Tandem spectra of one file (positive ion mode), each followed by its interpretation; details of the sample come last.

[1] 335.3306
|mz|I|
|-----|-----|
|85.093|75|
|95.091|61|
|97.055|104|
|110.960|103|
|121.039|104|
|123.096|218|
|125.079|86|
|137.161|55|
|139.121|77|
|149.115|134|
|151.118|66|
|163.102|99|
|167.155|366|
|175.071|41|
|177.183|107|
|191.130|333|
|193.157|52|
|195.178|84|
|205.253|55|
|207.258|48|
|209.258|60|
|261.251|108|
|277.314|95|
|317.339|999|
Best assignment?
Composition C23H43O+; not identified further. This scan alone may not settle the call. Much of the strong signal is not assigned to this ion. Retention time: 35.7 min.

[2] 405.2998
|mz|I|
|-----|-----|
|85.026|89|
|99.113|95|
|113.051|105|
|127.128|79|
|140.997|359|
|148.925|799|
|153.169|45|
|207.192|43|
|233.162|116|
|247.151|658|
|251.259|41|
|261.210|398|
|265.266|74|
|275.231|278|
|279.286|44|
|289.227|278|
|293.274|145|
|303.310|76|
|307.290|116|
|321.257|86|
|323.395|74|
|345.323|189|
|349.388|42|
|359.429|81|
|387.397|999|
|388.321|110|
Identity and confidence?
Best ion formula, uncertain: C25H41O4+. This scan alone may not settle the call. Much of the strong signal is not assigned to this ion. Retention time: 35.7 min.

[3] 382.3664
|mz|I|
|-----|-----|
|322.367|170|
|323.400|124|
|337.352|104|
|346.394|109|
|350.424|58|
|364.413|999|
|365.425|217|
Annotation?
Composition C24H48NO2+; not identified further. This scan alone may not settle the call. Much of the strong signal is not assigned to this ion. Retention time: 35.7 min.

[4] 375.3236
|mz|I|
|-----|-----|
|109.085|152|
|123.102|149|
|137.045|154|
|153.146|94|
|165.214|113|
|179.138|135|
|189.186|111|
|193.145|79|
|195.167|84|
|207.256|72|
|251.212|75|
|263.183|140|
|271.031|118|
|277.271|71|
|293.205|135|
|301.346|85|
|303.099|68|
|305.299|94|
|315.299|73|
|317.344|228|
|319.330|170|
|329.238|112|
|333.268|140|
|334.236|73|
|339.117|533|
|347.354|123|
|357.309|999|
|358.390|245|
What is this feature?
Composition C23H44NaO2+; not identified further. Another ion of the same compound would help confirm this. Much of the strong signal is not assigned to this ion. Retention time: 35.7 min.

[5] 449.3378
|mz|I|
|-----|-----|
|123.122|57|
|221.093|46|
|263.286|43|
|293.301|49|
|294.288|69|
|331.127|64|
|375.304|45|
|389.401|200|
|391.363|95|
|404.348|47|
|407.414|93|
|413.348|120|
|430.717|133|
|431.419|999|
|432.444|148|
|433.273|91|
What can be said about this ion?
Best ion formula, uncertain: C26H45N2O4+. This scan alone may not settle the call. Much of the strong signal is not assigned to this ion. Retention time: 35.8 min.

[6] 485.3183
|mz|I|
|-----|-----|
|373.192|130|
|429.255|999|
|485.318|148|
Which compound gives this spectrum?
Best ion formula, uncertain: C30H46O3P+. Retention time: 35.8 min.
Peak assignments: 373.192 = C22H30O3P+ loss of C8H16; 429.255 = C26H38O3P+ loss of C4H8; 485.318 = C30H46O3P+ (precursor)

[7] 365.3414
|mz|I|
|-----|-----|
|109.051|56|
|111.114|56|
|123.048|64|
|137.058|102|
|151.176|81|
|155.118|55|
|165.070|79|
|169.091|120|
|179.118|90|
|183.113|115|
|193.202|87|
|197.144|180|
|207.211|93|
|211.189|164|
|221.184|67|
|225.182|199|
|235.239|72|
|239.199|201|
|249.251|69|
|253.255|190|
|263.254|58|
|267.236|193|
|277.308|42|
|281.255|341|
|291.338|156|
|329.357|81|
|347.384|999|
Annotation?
Composition C24H45O2+; not identified further. This scan alone may not settle the call. Much of the strong signal is not assigned to this ion. Retention time: 36.0 min.

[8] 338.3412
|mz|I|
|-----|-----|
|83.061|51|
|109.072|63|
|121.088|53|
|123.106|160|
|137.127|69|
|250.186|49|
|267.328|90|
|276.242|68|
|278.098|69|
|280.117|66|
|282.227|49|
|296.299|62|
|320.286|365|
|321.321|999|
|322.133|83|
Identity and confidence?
Composition C22H44NO+; not identified further. This scan alone may not settle the call. Much of the strong signal is not assigned to this ion. Retention time: 36.0 min.

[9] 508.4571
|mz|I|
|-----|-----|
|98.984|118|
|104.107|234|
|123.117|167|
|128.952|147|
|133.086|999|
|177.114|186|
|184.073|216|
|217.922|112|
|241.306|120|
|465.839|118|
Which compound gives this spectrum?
Best ion formula, uncertain: C28H62NO6+. Retention time: 36.0 min.
Peak assignments: 123.117 = C9H15+

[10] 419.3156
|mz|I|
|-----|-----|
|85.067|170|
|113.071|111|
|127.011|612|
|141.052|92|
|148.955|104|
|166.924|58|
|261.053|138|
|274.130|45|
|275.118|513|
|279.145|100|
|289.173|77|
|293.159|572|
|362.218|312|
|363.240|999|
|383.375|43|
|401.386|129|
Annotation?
Best ion formula, uncertain: C26H43O4+. This scan alone may not settle the call. Much of the strong signal is not assigned to this ion. Retention time: 36.6 min.

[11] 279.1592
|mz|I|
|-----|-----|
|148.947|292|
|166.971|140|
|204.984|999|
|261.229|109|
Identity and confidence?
Composition C16H23O4+; not identified further. This scan alone may not settle the call. Much of the strong signal is not assigned to this ion. Retention time: 36.6 min.

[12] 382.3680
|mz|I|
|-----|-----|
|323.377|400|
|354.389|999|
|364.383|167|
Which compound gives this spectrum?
Composition C24H48NO2+; not identified further. This scan alone may not settle the call. Much of the strong signal is not assigned to this ion. Retention time: 36.7 min.

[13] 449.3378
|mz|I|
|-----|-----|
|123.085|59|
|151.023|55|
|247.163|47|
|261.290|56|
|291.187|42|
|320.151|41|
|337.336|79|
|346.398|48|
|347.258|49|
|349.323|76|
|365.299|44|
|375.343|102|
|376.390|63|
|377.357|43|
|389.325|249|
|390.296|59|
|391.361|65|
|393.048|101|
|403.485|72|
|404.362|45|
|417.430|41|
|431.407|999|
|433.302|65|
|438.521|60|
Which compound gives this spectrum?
Best ion formula, uncertain: C26H45N2O4+. This scan alone may not settle the call. Much of the strong signal is not assigned to this ion. Retention time: 36.9 min.

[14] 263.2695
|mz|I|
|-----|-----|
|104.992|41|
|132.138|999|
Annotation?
Best ion formula, uncertain: C14H35N2O2+. Retention time: 36.9 min.
Peak assignments: 132.138 = C7H18NO+ loss of C7H17NO

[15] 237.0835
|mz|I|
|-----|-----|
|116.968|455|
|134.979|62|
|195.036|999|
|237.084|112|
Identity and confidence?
Probably not a sample metabolite as such: calcium adduct ion, CaC8H21O3S+. Retention time: 36.9 min.

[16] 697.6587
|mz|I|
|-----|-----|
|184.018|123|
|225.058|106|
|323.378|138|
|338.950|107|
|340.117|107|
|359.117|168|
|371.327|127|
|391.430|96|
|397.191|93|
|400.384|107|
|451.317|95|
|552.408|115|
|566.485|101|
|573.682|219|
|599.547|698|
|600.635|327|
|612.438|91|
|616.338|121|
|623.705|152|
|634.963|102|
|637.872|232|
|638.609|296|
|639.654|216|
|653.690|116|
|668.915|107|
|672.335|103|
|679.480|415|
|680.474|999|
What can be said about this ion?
Best ion formula, uncertain: C44H86N2NaO2+. Another ion of the same compound would help confirm this. Much of the strong signal is not assigned to this ion. Retention time: 37.2 min.

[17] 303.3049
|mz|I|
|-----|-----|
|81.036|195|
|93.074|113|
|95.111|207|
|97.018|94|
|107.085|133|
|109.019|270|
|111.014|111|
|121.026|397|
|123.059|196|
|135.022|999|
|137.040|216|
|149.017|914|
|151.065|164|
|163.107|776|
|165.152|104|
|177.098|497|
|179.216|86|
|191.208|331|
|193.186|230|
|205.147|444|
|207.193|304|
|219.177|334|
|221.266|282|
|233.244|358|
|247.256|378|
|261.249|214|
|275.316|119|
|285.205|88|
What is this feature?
Composition C22H39+; not identified further. This scan alone may not settle the call. Much of the strong signal is not assigned to this ion. Retention time: 37.2 min.

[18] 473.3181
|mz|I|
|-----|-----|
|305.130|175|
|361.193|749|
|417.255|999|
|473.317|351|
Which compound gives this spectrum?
Likely formula C29H45O3P ([M+H]+, ion C29H46O3P+). Retention time: 37.2 min.
Candidates for C29H45O3P [M+H]+, with the chance of each: CC(C)(C)c1ccc(OP(C)(=O)Oc2ccc(C(C)(C)C)cc2C(C)(C)C)c(C(C)(C)C)c1, p=0.30; bis(2,4-ditert-butylphenyl) methyl phosphite, COP(Oc1ccc(C(C)(C)C)cc1C(C)(C)C)Oc1ccc(C(C)(C)C)cc1C(C)(C)C, p=0.11; Cc1cc(C(C)(C)C)c(OP(O)Oc2ccc(C(C)(C)C)cc2C(C)(C)C)c(C(C)(C)C)c1, p=0.04; Cc1cc(C(C)(C)C)cc(C(C)(C)C)c1OP(O)Oc1ccc(C(C)(C)C)cc1C(C)(C)C, p=0.03; none of these, p=0.52
Peak assignments: 305.130 = C17H22O3P+ loss of C12H24; 361.193 = C21H30O3P+ loss of C8H16; 417.255 = C25H38O3P+ loss of C4H8; 473.317 = C29H46O3P+ (precursor)

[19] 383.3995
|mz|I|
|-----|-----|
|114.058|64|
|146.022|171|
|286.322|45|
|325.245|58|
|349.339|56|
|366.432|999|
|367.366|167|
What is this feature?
Composition C24H51N2O+; not identified further. This scan alone may not settle the call. Much of the strong signal is not assigned to this ion. Retention time: 37.2 min.

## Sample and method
Source: Homo sapiens
Instrument: LTQ Orbitrap Velos
Method: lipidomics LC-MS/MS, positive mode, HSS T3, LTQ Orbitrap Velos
Time: 36 h
Material: primary lung fibroblasts
Treatment: icMERS-CoV infection
Study: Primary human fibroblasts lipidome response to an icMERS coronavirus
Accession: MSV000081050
